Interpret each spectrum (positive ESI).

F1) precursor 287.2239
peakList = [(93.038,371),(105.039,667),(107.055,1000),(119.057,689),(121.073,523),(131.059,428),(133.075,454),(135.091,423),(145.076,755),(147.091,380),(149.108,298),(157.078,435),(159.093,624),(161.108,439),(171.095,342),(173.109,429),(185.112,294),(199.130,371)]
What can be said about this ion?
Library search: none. No formula scored well. By mass alone: 161.108 C10H13N2+, 149.108 C9H13N2+, 145.076 C9H9N2+, 135.091 C8H11N2+. Retention 173 s.

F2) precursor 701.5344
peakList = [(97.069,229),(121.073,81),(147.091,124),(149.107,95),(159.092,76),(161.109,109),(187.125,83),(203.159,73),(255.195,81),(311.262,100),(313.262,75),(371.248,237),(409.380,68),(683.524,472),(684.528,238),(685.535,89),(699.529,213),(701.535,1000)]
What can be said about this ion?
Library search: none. No formula scored well. Mass differences fit H2O to 683.524. By mass alone: 159.092 C10H11N2+. Retention 623 s.

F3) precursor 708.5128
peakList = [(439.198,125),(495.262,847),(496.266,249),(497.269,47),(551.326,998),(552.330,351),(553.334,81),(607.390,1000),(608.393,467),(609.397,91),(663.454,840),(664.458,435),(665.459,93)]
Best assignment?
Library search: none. Candidate ion formulas, none certain: C37H76NO7P2+, score 0.09. Mass differences fit C2H7N to 663.454. Retention 661 s.

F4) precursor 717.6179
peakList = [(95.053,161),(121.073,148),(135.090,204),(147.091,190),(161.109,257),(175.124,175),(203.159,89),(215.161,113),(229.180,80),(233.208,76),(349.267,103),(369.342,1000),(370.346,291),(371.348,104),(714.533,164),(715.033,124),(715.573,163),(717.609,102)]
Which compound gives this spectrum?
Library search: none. No formula scored well. Retention 671 s.

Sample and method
Species: Sarcophyton glaucum
Mass spectrometer: maXis
Preparation in this study: Dried coral extracted with dichloromethane-methanol (1:1); internal standard added; reverse-phase C18 LC, ESI positive, maXis QTOF.
Extract: dichloromethane-methanol (1:1)
Genotype: clade D
Method: C18 reverse phase, ESI positive, maXis
Material: soft coral tissue, dried
Latitude and longitude as deposited: 7.31 N, 134.23 E
Study: Sarcophyton coral samples from Palau
MassIVE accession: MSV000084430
